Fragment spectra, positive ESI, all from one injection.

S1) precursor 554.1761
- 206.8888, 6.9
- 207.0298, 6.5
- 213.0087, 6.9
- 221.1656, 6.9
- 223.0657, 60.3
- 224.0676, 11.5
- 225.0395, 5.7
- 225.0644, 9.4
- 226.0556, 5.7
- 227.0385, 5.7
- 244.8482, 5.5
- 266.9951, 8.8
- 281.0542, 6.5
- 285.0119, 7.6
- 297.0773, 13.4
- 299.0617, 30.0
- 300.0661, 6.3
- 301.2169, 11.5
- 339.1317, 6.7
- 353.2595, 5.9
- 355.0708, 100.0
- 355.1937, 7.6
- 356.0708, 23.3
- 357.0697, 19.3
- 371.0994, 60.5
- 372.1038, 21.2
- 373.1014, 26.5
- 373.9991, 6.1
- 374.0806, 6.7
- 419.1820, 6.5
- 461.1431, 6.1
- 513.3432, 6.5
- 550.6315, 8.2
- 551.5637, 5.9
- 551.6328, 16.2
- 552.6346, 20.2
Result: Likely siloxane background ion. RT 5.4 min.

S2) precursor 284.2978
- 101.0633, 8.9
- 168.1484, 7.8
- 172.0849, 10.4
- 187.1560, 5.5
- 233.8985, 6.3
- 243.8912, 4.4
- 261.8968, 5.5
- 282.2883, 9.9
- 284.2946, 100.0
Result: Best ion formula, uncertain: C18H38NO+. This scan alone may not settle the call. RT 5.5 min.

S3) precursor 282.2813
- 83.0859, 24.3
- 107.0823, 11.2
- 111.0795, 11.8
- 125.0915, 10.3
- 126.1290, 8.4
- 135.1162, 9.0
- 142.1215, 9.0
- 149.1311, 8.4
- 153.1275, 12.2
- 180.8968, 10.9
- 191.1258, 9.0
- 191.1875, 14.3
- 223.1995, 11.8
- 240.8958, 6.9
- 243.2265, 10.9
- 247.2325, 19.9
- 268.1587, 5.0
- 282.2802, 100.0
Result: Ion formula C18H36NO+; adduct and structure open. This scan alone may not settle the call. RT 5.2 min.

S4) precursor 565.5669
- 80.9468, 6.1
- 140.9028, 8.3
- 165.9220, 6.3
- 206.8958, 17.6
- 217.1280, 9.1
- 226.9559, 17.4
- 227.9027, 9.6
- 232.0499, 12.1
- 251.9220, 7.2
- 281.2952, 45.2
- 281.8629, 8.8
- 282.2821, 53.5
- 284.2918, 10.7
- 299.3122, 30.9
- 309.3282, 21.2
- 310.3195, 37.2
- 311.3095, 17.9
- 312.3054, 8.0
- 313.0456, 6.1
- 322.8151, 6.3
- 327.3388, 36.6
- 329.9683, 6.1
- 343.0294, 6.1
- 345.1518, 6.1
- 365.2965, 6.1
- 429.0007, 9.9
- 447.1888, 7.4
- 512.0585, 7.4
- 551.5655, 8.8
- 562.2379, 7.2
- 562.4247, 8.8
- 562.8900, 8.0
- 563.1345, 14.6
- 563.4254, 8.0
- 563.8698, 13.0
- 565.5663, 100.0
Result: Ion formula C36H73N2O2+; adduct and structure open. This scan alone may not settle the call. RT 5.5 min.

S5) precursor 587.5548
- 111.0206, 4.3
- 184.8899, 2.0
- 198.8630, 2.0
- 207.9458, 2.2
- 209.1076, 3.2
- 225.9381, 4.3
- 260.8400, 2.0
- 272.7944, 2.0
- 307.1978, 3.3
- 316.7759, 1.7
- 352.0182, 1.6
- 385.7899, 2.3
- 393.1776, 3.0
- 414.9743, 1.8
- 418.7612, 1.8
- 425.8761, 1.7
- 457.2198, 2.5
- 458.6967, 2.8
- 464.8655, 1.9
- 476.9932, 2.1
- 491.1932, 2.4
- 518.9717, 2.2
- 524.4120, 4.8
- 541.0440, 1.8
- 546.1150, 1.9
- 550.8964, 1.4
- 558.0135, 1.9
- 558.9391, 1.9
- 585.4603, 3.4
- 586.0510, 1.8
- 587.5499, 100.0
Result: Best ion formula, uncertain: C36H72N2NaO2+. This ion alone may not settle the call. RT 5.3 min.

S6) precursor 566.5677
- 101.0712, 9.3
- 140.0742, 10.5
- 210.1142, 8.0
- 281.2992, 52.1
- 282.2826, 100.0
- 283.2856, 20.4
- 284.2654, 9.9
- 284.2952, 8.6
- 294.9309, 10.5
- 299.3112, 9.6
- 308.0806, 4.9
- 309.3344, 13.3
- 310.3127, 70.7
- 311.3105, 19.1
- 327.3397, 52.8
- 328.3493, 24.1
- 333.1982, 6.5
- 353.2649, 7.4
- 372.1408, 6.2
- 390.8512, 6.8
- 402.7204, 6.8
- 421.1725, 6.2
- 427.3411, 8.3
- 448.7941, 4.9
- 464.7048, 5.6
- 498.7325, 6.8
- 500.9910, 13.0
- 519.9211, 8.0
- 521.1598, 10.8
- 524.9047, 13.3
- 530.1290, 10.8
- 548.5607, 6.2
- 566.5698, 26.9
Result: Best ion formula, uncertain: C36H73N2O2+. What was isolated is the M+1 isotope of that ion. RT 5.6 min.

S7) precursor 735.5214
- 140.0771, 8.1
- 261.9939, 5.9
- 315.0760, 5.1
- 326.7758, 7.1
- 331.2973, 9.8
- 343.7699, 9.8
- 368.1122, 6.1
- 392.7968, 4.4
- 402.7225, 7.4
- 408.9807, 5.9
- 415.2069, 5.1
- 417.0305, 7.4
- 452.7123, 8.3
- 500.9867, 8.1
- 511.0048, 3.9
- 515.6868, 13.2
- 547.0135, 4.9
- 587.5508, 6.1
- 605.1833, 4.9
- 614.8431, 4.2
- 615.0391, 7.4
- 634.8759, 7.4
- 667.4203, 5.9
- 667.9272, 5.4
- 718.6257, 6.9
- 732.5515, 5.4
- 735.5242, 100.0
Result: Best ion formula, uncertain: C37H76NaO12+. This ion alone may not settle the call. RT 5.4 min.

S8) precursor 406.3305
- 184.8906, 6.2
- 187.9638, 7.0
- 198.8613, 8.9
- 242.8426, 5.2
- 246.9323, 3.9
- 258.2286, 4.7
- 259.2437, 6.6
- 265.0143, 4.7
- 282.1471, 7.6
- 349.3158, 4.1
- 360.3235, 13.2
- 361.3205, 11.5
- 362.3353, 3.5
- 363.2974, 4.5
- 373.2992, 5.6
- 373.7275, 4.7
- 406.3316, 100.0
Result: Neutral losses: CH2O2 to 360.3235. Best ion formula, uncertain: C25H44NO3+. RT 5.5 min.

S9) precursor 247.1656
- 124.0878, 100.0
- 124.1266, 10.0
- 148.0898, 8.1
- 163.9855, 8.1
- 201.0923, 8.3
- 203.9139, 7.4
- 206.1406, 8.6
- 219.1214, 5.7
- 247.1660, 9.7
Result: Best ion formula, uncertain: C12H19N6+. This scan alone may not settle the call. RT 5.6 min.

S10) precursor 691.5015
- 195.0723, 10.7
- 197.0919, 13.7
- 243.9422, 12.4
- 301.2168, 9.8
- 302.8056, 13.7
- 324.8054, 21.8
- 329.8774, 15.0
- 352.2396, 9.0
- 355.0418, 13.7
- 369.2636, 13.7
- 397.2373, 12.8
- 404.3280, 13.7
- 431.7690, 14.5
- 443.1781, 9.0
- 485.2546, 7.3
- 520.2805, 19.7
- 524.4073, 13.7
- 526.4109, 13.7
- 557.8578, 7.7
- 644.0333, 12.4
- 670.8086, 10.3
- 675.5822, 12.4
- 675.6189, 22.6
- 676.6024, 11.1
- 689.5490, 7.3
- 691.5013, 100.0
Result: Best ion formula, uncertain: C35H72NaO11+. This ion alone may not settle the call. RT 5.4 min.

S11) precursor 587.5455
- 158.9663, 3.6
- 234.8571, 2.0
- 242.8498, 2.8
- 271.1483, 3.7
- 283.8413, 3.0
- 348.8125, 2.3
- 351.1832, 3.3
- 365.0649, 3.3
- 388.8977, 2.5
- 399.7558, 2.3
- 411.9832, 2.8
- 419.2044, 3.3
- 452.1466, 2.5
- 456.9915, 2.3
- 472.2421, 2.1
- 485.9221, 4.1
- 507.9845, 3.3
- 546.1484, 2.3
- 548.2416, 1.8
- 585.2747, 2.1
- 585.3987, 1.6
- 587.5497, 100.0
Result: Best ion formula, uncertain: C36H72N2NaO2+. This ion alone may not settle the call. RT 5.3 min.

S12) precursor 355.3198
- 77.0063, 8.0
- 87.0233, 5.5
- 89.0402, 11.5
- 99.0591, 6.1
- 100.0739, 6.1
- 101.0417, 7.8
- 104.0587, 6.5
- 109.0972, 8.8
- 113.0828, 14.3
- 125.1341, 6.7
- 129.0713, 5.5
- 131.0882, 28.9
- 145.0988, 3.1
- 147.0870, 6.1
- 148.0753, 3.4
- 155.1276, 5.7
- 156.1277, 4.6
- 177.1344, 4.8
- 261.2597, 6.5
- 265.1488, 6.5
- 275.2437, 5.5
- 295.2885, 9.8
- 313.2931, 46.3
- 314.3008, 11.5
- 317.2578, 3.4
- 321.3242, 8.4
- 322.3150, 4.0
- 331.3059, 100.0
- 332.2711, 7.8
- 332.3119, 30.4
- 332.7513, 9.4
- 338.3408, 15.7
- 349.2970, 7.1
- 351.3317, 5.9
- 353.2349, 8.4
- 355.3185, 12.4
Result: Best ion formula, uncertain: C22H43O3+. This ion alone may not settle the call. Some main peaks are unassigned, so the spectrum may be mixed. RT 5.2 min.

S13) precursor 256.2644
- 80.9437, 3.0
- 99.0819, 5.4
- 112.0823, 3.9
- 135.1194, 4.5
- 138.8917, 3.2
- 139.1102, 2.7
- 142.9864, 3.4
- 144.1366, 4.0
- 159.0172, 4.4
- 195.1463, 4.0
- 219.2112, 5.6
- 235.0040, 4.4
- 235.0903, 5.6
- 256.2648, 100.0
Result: Best ion formula, uncertain: C16H34NO+. This scan alone may not settle the call. RT 5.2 min.

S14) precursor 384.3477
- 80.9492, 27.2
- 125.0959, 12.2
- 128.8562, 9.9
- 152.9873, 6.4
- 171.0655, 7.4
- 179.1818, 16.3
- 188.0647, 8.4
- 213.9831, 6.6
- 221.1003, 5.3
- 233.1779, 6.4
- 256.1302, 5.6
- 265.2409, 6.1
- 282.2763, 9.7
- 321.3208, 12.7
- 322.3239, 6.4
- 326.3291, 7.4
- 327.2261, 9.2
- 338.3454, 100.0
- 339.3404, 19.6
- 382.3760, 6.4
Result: Best ion formula, uncertain: C23H46NO3+. This scan alone may not settle the call. RT 5.5 min.

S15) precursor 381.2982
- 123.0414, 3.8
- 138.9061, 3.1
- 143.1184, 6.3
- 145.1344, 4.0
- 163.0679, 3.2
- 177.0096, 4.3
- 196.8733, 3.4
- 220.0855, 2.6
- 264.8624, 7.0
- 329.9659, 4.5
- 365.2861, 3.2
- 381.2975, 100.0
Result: Ion formula C21H42NaO4+; adduct and structure open. This ion alone may not settle the call. RT 5.6 min.

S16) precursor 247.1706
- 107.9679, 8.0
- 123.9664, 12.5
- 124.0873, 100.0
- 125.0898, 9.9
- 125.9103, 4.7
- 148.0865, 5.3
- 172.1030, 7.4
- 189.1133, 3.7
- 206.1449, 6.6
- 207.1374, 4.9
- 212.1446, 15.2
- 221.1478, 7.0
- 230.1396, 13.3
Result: Best ion formula, uncertain: C16H23O2+. This scan alone may not settle the call. RT 5.5 min.

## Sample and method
Species: Homo sapiens
Instrument: maXis
This injection: run type: standard
Title: DrugMetabolism
